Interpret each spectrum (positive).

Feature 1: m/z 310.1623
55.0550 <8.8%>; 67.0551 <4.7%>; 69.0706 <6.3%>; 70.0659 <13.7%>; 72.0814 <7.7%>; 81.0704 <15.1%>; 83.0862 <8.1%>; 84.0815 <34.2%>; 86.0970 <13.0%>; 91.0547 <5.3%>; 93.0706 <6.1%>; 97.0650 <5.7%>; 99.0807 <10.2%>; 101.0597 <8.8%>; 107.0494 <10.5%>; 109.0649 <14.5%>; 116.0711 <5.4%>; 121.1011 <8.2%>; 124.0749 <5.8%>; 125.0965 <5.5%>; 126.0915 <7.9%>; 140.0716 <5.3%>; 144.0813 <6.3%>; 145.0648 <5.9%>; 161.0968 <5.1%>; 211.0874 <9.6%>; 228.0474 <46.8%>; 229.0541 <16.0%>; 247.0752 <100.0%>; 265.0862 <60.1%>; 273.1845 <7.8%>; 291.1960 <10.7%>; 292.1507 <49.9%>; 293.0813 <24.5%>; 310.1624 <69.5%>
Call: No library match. No formula scored well. Fragments with one fitting formula: 144.0813 C10H10N+, 126.0915 C7H12NO+, 125.0965 C8H13O+, 121.1011 C9H13+, 116.0711 C5H10NO2+, 109.0649 C7H9O+, 107.0494 C7H7O+, 101.0597 C5H9O2+, 99.0807 C6H11O+, 97.0650 C6H9O+, 93.0706 C7H9+, 91.0547 C7H7+, 86.0970 C5H12N+, 84.0815 C5H10N+, 83.0862 C6H11+, 81.0704 C6H9+, 72.0814 C4H10N+, 69.0706 C5H9+. Retention 186 s.

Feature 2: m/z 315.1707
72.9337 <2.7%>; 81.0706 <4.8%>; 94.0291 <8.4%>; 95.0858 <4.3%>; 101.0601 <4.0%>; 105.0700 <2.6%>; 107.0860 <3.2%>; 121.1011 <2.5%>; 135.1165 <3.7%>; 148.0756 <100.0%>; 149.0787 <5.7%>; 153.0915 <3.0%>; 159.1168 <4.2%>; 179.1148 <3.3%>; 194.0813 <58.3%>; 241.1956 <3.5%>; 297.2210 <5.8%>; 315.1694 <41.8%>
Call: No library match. Tentative formulas, best first: C18H23N2O3+ (79% of fragment height). If right, neutral C18H22N2O3, [M+H]+. Under C18H23N2O3+: peaks explained: 194.0813 C10H12NO3+, 159.1168 C12H15+, 148.0756 C9H10NO+, 95.0858 C7H11+, 94.0291 C5H4NO+, 81.0706 C6H9+. Retention 256 s.

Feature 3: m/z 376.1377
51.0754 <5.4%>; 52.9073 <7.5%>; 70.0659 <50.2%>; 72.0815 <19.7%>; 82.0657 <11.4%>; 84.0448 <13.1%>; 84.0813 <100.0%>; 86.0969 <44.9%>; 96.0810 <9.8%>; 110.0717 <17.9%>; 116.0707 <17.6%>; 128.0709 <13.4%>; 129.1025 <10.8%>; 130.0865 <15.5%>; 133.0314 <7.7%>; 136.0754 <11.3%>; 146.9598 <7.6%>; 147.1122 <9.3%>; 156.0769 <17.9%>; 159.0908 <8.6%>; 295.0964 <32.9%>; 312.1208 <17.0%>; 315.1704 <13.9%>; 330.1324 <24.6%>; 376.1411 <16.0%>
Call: Composition C19H22NO7+; not identified further. A better scan would help confirm this. Estimated probability 0.92. Retention 144 s.
Peaks:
70.0659 = C4H8N+
72.0815 = C4H10N+
82.0657 = C5H8N+
84.0448 = C4H6NO+
84.0813 = C5H10N+
86.0969 = C5H12N+
96.0810 = C6H10N+
116.0707 = C5H10NO2+
128.0709 = C6H10NO2+
130.0865 = C6H12NO2+
136.0754 = C8H10NO+
295.0964 = C18H15O4+ (loss of CH7NO3)
312.1208 = C15H20O7+•
376.1411 = precursor

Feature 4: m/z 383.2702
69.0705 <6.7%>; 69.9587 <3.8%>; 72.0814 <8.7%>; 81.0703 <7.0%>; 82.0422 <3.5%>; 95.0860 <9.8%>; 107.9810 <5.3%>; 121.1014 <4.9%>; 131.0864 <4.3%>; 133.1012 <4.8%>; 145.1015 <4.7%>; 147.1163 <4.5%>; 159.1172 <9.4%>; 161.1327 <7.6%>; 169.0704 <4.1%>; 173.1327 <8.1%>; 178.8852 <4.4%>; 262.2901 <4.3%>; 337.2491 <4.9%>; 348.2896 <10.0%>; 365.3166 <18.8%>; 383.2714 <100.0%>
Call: Ion formula probably C27H36Na+. This ion alone may not settle the call. Estimated probability 0.79. Retention 283 s.
Peaks:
69.0705 = C5H9+
81.0703 = C6H9+
95.0860 = C7H11+
121.1014 = C9H13+
131.0864 = C10H11+
133.1012 = C10H13+
145.1015 = C11H13+
147.1163 = C11H15+
159.1172 = C12H15+
161.1327 = C12H17+
173.1327 = C13H17+
383.2714 = precursor

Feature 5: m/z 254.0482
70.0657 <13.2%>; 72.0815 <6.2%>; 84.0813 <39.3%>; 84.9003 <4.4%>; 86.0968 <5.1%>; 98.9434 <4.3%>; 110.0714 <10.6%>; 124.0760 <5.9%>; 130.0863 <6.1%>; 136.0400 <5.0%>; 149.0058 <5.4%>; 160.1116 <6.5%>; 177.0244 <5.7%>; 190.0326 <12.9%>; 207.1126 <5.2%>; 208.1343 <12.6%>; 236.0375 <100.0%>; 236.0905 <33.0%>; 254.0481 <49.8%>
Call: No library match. No formula scored well. Neutral losses: H2O to 236.0375, CH2O2 + H2O to 190.0326. Fragments with one fitting formula: 124.0760 C7H10NO+, 84.0813 C5H10N+, 70.0657 C4H8N+. Retention 158 s.

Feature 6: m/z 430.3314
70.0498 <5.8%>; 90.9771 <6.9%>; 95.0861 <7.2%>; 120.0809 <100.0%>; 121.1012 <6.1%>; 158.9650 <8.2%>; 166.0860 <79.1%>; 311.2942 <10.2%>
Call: Tentatively the lipid FA 18:1 amide of phenylalanine (C27H43NO3, [M+H]+). Estimated probability 0.53. Retention 424 s.
Peaks:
95.0861 = C7H11+
120.0809 = C8H10N+
121.1012 = C9H13+
166.0860 = C9H12NO2+
311.2942 = C20H39O2+

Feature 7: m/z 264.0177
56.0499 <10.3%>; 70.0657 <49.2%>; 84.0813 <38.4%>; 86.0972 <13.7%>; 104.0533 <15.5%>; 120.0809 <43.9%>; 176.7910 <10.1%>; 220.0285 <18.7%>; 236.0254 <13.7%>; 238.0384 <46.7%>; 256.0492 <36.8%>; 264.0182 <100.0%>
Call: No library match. No formula scored well. Neutral losses: CO2 to 220.0285. Fragments with one fitting formula: 70.0657 C4H8N+, 56.0499 C3H6N+. Retention 90 s.

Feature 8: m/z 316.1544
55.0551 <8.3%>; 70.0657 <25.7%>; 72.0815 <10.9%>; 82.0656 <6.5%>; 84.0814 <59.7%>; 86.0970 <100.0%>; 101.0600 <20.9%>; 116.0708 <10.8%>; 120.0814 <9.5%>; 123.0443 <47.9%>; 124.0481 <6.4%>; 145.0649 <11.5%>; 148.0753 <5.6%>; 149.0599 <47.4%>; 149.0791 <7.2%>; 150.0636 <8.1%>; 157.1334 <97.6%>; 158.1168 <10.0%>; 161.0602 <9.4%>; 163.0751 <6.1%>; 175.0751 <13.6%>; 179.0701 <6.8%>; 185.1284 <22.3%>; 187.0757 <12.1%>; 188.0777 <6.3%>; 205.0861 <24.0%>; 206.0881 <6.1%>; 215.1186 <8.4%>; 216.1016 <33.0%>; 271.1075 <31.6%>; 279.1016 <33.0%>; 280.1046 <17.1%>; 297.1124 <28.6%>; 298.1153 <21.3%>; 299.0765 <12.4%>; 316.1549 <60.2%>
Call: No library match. No formula scored well. Fragments with one fitting formula: 157.1334 C8H17N2O+, 123.0443 C7H7O2+, 120.0814 C8H10N+, 116.0708 C5H10NO2+, 101.0600 C5H9O2+, 86.0970 C5H12N+, 84.0814 C5H10N+, 82.0656 C5H8N+, 72.0815 C4H10N+, 70.0657 C4H8N+. Retention 158 s.

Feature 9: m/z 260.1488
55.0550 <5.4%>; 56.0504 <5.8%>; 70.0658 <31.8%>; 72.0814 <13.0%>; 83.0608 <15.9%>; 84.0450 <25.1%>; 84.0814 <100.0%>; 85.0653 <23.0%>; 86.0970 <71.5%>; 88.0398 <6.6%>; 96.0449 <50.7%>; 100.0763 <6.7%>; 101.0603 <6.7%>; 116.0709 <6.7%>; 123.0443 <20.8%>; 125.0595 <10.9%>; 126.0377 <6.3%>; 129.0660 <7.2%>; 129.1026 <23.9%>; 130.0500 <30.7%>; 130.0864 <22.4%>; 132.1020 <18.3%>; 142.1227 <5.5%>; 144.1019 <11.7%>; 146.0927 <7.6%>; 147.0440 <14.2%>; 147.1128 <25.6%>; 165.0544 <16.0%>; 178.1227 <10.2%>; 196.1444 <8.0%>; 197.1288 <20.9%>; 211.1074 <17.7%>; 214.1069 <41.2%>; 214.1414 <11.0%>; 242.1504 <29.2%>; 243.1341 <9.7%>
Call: Composition C12H22NO5+; not identified further. Class: Carboxylic acids and derivatives. A better scan would help confirm this. Estimated probability 0.91. Retention 32 s.
Peaks:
55.0550 = C4H7+
56.0504 = C3H6N+
70.0658 = C4H8N+
72.0814 = C4H10N+
84.0450 = C4H6NO+
84.0814 = C5H10N+
85.0653 = C5H9O+
86.0970 = C5H12N+
88.0398 = C3H6NO2+
96.0449 = C5H6NO+
100.0763 = C5H10NO+
101.0603 = C5H9O2+
116.0709 = C5H10NO2+
123.0443 = C7H7O2+
125.0595 = C7H9O2+
130.0500 = C5H8NO3+
130.0864 = C6H12NO2+
132.1020 = C6H14NO2+
142.1227 = C8H16NO+
144.1019 = C7H14NO2+
147.0440 = C9H7O2+
165.0544 = C9H9O3+ (loss of C3H13NO2)
178.1227 = C11H16NO+ (loss of CH6O4)
214.1069 = C10H16NO4+ (loss of C2H6O)

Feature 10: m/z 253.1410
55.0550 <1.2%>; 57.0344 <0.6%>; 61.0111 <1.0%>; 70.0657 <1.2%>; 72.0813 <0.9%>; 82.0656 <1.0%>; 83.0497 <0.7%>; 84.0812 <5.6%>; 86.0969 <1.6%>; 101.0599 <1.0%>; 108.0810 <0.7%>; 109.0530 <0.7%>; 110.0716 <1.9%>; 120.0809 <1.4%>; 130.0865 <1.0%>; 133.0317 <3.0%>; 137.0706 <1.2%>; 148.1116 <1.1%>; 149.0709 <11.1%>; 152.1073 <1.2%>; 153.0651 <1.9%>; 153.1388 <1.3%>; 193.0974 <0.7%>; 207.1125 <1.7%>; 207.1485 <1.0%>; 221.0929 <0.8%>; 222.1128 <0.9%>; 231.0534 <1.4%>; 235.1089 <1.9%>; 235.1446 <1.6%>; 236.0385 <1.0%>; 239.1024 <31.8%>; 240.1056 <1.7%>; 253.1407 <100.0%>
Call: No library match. No formula scored well. Fragments with one fitting formula: 110.0716 C5H8N3+, 86.0969 C5H12N+, 84.0812 C5H10N+. Retention 161 s.

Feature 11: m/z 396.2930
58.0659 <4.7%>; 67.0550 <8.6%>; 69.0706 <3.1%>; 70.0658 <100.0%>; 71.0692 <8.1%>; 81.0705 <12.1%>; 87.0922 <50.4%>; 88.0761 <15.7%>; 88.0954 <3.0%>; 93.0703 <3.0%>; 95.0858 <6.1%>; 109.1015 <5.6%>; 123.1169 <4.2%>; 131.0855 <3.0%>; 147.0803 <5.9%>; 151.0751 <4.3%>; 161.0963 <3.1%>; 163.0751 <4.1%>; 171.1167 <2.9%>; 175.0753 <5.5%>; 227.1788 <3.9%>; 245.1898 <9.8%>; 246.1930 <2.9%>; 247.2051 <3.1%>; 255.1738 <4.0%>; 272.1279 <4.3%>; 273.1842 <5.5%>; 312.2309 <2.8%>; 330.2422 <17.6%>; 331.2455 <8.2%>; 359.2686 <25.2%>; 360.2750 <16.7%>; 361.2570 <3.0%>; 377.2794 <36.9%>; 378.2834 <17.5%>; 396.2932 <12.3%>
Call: Ion formula probably C22H39N2O4+. The selected precursor is its M+1 isotope peak. Estimated probability 0.86. Retention 269 s.

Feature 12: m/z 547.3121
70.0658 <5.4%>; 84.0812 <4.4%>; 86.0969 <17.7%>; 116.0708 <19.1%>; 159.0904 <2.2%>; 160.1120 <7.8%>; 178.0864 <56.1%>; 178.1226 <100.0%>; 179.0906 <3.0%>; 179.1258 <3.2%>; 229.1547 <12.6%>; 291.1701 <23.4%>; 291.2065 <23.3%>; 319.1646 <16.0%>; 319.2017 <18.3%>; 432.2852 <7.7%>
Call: Ion C28H43N4O7+, likely [M+H]+ of C28H42N4O7; structure open. Estimated probability 0.90. Retention 216 s.
Peaks:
70.0658 = C4H8N+
84.0812 = C5H10N+
86.0969 = C5H12N+
116.0708 = C5H10NO2+
160.1120 = C11H14N+
178.0864 = C10H12NO2+
178.1226 = C11H16NO+
229.1547 = C11H21N2O3+
291.1701 = C16H23N2O3+
291.2065 = C17H27N2O2+
319.1646 = C17H23N2O4+
319.2017 = C18H27N2O3+
432.2852 = C24H38N3O4+

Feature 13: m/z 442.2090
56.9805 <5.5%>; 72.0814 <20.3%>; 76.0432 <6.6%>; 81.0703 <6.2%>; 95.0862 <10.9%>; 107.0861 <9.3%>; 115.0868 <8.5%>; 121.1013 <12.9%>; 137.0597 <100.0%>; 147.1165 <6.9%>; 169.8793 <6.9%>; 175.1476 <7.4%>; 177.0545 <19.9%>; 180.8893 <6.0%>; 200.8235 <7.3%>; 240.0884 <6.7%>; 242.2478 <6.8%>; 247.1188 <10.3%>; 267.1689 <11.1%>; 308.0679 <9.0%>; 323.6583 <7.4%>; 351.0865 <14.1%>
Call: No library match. No formula scored well. Fragments with one fitting formula: 147.1165 C11H15+, 121.1013 C9H13+, 115.0868 C5H11N2O+, 107.0861 C8H11+, 95.0862 C7H11+, 81.0703 C6H9+, 72.0814 C4H10N+. Retention 261 s.

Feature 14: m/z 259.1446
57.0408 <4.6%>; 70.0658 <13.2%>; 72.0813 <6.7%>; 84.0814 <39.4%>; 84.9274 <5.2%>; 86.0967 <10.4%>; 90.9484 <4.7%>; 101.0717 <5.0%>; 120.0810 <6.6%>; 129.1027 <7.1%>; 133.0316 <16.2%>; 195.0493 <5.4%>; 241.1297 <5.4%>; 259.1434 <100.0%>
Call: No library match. No formula scored well. Fragments with one fitting formula: 120.0810 C8H10N+, 101.0717 C4H9N2O+, 86.0967 C5H12N+, 84.0814 C5H10N+, 72.0813 C4H10N+, 70.0658 C4H8N+. Retention 128 s.

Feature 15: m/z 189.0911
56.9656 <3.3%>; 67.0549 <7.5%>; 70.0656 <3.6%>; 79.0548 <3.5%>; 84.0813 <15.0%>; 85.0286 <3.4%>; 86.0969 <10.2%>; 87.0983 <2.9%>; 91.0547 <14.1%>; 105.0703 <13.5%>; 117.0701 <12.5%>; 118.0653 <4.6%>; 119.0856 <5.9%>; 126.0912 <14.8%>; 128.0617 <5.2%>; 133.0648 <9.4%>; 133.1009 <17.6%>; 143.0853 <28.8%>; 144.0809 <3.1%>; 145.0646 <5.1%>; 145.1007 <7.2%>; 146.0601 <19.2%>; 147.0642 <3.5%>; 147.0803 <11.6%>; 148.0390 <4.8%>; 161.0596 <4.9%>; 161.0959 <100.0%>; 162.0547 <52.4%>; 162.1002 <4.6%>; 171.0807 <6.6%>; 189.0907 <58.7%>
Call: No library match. No formula scored well. Neutral losses: CO to 161.0959, C2H2O to 147.0803, CH2O2 to 143.0853. Fragments with one fitting formula: 143.0853 C11H11+, 133.1009 C10H13+, 126.0912 C7H12NO+, 119.0856 C9H11+, 117.0701 C9H9+, 105.0703 C8H9+, 91.0547 C7H7+, 86.0969 C5H12N+, 84.0813 C5H10N+, 67.0549 C5H7+. Retention 165 s.

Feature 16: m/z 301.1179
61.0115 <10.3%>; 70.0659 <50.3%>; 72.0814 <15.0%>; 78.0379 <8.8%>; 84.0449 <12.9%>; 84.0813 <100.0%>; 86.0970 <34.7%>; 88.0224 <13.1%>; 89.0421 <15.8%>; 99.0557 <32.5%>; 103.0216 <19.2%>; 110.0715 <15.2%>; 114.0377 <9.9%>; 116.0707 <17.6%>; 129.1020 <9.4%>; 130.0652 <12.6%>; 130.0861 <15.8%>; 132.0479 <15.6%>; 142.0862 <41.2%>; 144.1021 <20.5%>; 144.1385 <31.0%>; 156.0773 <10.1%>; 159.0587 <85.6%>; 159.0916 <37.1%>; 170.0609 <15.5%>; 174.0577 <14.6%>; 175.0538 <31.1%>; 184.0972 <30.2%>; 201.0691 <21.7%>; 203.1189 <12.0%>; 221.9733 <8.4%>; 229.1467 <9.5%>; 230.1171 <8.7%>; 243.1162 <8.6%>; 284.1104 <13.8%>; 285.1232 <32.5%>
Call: Ion formula probably C16H17N2O4+. A better scan would help confirm this. Estimated probability 0.78. Retention 147 s.
Peaks:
70.0659 = C4H8N+
72.0814 = C4H10N+
84.0449 = C4H6NO+
84.0813 = C5H10N+
99.0557 = C4H7N2O+
116.0707 = C5H10NO2+
130.0652 = C9H8N+
130.0861 = C6H12NO2+
142.0862 = C7H12NO2+
159.0916 = C10H11N2+
170.0609 = C11H8NO+
203.1189 = C12H15N2O+ (loss of C4H2O3)
230.1171 = C14H16NO2+ (loss of C2HNO2)

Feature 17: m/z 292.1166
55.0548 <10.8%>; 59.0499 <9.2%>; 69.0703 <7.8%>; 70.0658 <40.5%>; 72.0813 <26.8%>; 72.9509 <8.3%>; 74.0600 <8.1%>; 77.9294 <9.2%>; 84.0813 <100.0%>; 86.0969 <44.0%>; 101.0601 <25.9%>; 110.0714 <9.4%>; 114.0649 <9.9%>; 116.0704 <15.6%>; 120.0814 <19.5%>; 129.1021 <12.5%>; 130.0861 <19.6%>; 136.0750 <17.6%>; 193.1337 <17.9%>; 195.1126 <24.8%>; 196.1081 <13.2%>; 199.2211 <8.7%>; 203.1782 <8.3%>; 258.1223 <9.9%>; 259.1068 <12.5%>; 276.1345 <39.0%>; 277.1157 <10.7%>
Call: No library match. Tentative formulas, best first: C15H18NO5+ (53% of fragment height). Fragments with one fitting formula: 129.1021 C6H13N2O+, 120.0814 C8H10N+, 116.0704 C5H10NO2+, 110.0714 C5H8N3+, 101.0601 C5H9O2+, 86.0969 C5H12N+, 84.0813 C5H10N+, 74.0600 C3H8NO+, 72.0813 C4H10N+, 70.0658 C4H8N+, 69.0703 C5H9+, 59.0499 C3H7O+, 55.0548 C4H7+. Retention 131 s.

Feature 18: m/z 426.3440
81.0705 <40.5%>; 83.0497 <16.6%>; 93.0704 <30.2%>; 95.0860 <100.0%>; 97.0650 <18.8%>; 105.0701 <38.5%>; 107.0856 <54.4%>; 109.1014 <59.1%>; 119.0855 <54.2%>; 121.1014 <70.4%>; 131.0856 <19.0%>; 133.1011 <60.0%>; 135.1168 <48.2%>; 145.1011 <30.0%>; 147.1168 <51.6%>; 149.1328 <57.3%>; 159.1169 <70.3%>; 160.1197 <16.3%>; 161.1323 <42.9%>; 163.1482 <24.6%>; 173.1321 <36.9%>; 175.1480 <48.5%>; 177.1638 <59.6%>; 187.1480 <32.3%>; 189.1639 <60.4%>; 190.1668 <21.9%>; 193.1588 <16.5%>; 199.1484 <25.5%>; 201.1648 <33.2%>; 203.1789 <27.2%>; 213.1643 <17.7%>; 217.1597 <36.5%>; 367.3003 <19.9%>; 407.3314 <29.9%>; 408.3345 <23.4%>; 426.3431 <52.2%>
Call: Ion formula probably C29H45O2+. The selected precursor is its M+1 isotope peak. Estimated probability 0.67. Retention 349 s.

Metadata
Organism or sample type: Rattus norvegicus
Acquired on: Q Exactive
This injection: material: feces; strain: Sprague Dawley; extract: methanol-water methanol-water (1:1); time: time point 1; latitude and longitude as deposited: 42.06 N, 87.67 W; method: C18 reverse phase, positive mode, Q Exactive; treatment: control diet
Title: ONR Primary - Stool and Plasma
